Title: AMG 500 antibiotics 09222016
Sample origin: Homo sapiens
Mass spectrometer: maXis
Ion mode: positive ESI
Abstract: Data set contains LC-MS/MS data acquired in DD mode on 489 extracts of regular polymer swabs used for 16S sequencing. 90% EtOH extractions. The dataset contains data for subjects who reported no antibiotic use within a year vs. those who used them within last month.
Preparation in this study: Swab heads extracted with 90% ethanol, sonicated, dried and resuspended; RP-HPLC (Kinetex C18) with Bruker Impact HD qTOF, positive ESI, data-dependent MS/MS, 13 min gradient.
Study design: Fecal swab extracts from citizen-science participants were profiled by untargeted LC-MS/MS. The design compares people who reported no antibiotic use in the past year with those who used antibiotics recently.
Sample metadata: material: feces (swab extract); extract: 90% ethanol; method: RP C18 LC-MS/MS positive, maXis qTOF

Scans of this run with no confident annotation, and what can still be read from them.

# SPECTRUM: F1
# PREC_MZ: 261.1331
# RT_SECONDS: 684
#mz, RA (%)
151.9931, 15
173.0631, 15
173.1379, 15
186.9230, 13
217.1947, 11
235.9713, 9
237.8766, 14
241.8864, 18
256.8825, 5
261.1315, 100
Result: Best ion formula, uncertain: C10H22NaO6+. Another ion of the same compound would help confirm this.

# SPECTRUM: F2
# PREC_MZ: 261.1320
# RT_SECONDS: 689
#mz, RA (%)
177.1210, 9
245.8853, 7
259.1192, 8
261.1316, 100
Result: Best ion formula, uncertain: C10H22NaO6+. Another ion of the same compound would help confirm this.

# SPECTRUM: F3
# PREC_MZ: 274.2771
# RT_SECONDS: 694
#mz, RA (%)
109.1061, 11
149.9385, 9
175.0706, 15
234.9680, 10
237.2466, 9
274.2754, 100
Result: Best ion formula, uncertain: C16H36NO2+. A better scan would help confirm this.

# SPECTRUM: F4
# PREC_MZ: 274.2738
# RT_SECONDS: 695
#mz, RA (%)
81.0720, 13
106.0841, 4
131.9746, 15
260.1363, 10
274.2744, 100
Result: Best ion formula, uncertain: C16H36NO2+. A better scan would help confirm this.

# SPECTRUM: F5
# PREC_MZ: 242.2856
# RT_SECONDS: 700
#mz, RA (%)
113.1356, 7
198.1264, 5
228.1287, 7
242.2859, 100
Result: Best ion formula, uncertain: C16H36N+.

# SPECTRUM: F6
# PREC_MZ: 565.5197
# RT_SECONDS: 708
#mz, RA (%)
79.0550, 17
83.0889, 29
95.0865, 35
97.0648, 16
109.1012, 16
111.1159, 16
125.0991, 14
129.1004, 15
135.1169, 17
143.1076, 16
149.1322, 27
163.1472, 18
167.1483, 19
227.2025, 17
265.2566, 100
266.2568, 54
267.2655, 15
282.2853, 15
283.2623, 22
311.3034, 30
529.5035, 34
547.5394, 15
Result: Neutral losses: 2 H2O to 529.5035. Fragments with one fitting formula: 95.0865 C7H11+, 79.0550 C6H7+.

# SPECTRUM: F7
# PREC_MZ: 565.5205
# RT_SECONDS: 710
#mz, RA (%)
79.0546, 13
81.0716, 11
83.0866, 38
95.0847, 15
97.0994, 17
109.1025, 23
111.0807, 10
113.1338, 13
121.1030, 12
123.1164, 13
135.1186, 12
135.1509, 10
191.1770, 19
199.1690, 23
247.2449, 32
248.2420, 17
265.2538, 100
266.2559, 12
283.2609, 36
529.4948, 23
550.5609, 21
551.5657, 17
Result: Best ion formula, uncertain: C36H69O4+. (p = 0.90).
Peak assignments: 265.2538: C18H33O+; 247.2449: C18H31+; 135.1186: C10H15+; 123.1164: C9H15+; 121.1030: C9H13+; 113.1338: C8H17+; 111.0807: C7H11O+; 109.1025: C8H13+; 83.0866: C6H11+; 81.0716: C6H9+; 79.0546: C6H7+

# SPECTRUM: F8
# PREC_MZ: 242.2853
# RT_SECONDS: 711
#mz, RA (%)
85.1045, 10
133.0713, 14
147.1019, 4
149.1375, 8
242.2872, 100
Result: Ion formula C16H36N+; adduct and structure open.

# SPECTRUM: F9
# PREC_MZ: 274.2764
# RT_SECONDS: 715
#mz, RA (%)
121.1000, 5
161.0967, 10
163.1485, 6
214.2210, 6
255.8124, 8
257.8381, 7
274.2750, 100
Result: Best ion formula, uncertain: C16H36NO2+. A better scan would help confirm this.

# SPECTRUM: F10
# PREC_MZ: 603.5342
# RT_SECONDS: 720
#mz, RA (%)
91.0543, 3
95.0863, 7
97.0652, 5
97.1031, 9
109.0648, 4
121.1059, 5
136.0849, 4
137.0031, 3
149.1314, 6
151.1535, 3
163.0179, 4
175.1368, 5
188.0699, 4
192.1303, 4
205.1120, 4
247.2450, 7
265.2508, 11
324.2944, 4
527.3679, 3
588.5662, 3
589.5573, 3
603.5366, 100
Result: Best ion formula, uncertain: C39H71O4+.

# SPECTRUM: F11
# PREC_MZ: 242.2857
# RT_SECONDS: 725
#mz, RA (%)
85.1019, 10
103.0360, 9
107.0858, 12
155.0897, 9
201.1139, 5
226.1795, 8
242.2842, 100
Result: Ion formula C16H36N+; adduct and structure open.

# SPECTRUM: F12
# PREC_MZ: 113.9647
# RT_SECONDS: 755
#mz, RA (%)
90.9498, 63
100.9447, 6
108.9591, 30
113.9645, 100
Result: Probably not a sample metabolite as such: iron adduct ion, FeC2H4NO+. (p = 0.96)

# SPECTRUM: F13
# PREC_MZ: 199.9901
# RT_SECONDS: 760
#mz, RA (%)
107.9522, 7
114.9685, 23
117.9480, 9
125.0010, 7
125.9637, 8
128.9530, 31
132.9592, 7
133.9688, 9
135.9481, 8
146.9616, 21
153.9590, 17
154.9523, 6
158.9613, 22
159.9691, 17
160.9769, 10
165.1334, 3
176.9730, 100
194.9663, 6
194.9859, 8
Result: Likely inorganic or metal-containing ion. (p = 0.80)

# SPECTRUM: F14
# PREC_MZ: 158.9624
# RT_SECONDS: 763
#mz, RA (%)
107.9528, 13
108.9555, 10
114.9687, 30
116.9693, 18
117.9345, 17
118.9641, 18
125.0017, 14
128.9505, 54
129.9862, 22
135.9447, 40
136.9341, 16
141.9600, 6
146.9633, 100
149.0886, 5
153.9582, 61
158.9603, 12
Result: Likely inorganic or metal-containing ion. (p = 0.80)

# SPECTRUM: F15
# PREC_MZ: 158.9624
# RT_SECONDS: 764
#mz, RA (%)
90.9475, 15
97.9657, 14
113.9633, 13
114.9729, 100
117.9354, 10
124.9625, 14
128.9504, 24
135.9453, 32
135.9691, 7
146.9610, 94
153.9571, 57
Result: Likely inorganic or metal-containing ion. (p = 0.80)

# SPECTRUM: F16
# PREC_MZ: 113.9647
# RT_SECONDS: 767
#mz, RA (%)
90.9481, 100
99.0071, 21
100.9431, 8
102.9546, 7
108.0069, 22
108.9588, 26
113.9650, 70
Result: Likely inorganic or metal-containing ion. (p = 0.80)

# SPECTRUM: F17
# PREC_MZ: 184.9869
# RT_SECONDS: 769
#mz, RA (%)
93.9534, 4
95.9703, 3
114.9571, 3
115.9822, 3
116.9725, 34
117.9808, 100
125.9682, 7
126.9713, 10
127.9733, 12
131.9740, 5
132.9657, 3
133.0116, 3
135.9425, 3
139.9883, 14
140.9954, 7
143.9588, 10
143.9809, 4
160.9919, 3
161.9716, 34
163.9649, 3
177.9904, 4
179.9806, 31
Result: Likely inorganic or metal-containing ion. (p = 0.80)

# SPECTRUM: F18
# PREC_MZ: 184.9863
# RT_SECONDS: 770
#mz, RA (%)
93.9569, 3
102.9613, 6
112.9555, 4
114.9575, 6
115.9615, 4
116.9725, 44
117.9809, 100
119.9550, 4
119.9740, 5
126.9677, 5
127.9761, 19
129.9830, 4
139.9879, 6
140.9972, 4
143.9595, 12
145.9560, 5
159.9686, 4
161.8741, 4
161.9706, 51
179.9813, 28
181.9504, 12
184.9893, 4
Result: Likely inorganic or metal-containing ion. (p = 0.80)

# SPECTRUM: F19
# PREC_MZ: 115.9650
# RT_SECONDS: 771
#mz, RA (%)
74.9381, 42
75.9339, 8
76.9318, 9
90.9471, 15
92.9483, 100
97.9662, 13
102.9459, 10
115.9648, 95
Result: Likely inorganic or metal-containing ion. (p = 0.80)

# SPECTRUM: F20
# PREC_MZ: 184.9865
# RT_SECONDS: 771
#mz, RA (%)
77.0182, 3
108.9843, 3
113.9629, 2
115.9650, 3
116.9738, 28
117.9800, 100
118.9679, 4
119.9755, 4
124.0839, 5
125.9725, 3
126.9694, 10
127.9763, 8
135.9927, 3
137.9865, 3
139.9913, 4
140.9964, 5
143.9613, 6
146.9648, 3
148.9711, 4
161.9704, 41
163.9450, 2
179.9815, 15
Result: Likely inorganic or metal-containing ion. (p = 0.80)

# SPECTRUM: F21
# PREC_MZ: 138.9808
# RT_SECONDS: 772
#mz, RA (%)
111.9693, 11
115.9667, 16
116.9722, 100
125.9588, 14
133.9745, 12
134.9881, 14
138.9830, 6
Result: Likely inorganic or metal-containing ion. (p = 0.80)

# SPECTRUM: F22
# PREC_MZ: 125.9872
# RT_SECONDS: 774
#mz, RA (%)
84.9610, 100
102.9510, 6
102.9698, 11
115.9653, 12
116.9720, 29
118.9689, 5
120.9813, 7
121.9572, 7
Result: Likely inorganic or metal-containing ion. (p = 0.80)
